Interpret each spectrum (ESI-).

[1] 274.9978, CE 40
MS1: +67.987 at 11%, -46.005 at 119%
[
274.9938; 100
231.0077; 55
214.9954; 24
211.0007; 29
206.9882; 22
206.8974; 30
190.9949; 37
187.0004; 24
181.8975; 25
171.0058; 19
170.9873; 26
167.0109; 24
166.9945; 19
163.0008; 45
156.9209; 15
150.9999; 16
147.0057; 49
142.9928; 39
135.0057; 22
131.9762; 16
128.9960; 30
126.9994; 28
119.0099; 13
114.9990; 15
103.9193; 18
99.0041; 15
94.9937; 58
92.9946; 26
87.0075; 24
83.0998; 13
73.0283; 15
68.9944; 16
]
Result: Mass differences fit CO2 to 231.0077. No confident formula. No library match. RT = 5.4 min

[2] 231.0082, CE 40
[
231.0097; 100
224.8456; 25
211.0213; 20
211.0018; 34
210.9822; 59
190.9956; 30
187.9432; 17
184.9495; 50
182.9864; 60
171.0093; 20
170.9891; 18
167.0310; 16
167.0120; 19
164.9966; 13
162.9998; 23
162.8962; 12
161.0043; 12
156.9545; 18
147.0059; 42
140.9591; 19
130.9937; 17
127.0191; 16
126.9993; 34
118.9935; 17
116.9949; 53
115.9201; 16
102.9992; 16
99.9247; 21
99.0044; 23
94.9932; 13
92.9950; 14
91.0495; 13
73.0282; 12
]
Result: Mass differences fit HF to 211.0018. No confident formula. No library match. The spectrum may be mixed. RT = 5.4 min

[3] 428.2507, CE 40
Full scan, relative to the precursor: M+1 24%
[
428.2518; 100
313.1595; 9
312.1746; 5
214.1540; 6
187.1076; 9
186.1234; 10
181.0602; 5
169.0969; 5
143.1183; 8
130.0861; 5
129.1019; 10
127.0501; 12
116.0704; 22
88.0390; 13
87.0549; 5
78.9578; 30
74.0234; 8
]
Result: No confident formula. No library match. RT = 5.4 min

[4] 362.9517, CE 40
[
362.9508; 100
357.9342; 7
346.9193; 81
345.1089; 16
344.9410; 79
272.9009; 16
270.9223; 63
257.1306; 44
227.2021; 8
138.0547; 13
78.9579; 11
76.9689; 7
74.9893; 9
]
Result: Mass differences fit H2O to 344.9410. Candidate ion formulas, none certain: C11H8ClN2O6S2- (score 0.32, explains 73%). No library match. The spectrum may be mixed. RT = 5.4 min

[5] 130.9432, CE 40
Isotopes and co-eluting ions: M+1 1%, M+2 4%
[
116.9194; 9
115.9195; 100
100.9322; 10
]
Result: Reads as inorganic or metal-containing ion. RT = 5.4 min

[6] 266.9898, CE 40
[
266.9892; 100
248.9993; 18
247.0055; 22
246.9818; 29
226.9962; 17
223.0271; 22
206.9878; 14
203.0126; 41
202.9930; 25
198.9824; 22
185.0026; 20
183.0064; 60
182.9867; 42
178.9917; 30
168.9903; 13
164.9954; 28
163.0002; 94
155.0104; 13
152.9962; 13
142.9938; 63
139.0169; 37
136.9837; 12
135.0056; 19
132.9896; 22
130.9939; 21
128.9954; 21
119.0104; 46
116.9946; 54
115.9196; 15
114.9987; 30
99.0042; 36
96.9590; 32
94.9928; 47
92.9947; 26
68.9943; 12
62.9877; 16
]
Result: Mass differences fit HF to 246.9818. Composition C7H2F7O3-; not identified further. This ion alone may not settle the call. The spectrum may be mixed. RT = 5.4 min

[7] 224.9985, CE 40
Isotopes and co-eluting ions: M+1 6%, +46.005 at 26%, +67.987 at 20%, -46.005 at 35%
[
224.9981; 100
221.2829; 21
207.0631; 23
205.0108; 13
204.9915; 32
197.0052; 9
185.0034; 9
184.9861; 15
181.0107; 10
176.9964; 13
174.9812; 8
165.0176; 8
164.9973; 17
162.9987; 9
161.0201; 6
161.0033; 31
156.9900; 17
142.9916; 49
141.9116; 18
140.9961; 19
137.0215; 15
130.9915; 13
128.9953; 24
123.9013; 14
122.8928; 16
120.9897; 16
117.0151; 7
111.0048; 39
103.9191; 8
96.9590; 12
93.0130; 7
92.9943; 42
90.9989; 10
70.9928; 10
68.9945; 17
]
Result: Mass differences fit HF to 204.9915. Tentative composition C5H3F6O3-. RT = 5.4 min

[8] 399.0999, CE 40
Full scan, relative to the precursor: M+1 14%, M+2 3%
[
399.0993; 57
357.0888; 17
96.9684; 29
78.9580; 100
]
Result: Mass differences fit C2H2O to 357.0888. [M-H]- of C13H25N2O8PS; a weak lead is S-acetylphosphopantotheine, CC(=O)SCCNC(=O)CCNC(=O)C(O)C(C)(C)COP(=O)(O)O or something close to it. RT = 5.4 min.
Ranked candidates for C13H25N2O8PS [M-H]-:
  S-acetylphosphopantotheine, CC(=O)SCCNC(=O)CCNC(=O)C(O)C(C)(C)COP(=O)(O)O 38%
  not listed 62%

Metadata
Organism or sample type: Edwardsiella tarda
Acquired on: Agilent 6470A
Sample metadata: time: 5 h; material: Bacterial cells; treatment: exogenous L-arginine; strain: ATCC 15947; medium: M9 minimal medium; sample source: Wild-type
Dataset: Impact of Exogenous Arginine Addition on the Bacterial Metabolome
